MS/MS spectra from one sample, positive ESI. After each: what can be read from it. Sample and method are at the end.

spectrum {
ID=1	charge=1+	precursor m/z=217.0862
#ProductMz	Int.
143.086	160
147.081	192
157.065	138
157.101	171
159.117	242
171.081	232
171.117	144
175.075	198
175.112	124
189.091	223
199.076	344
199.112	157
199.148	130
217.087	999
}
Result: Ion formula probably C13H13O3+. This spectrum alone may not be enough to confirm it. Eluted at 7.8 min.
Peak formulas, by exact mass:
217.087 C13H13O3+ (precursor)
199.076 C13H11O2+ (loss of H2O)
189.091 C12H13O2+ (loss of CO)
175.075 C11H11O2+ (loss of C2H2O)
171.081 C12H11O+ (loss of CH2O2)
157.065 C11H9O+ (loss of C2H4O2)
147.081 C10H11O+ (loss of C3H2O2)
143.086 C11H11+ (loss of C2H2O3)

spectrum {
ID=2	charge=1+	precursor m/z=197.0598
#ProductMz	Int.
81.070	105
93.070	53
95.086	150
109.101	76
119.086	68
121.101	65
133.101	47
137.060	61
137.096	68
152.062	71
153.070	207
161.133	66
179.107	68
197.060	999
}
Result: Ion formula probably C13H9O2+. Eluted at 8.2 min.

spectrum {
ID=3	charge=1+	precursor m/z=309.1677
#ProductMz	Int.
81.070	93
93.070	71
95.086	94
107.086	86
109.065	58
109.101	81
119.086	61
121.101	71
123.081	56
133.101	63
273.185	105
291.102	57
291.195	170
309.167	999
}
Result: Ion formula C15H26NaO5+; adduct and structure open. Another ion of the same compound would help confirm this. Eluted at 8.2 min.
Peak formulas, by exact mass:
309.167 C15H26NaO5+ (precursor)
133.101 C10H13+
123.081 C8H11O+
121.101 C9H13+
119.086 C9H11+
109.101 C8H13+
109.065 C7H9O+
107.086 C8H11+
95.086 C7H11+
93.070 C7H9+
81.070 C6H9+

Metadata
Source given for the study: environmental samples
MS platform: Q Exactive
Preparation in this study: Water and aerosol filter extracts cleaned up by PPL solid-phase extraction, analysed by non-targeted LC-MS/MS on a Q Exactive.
Material: aerosol filter extract
Title: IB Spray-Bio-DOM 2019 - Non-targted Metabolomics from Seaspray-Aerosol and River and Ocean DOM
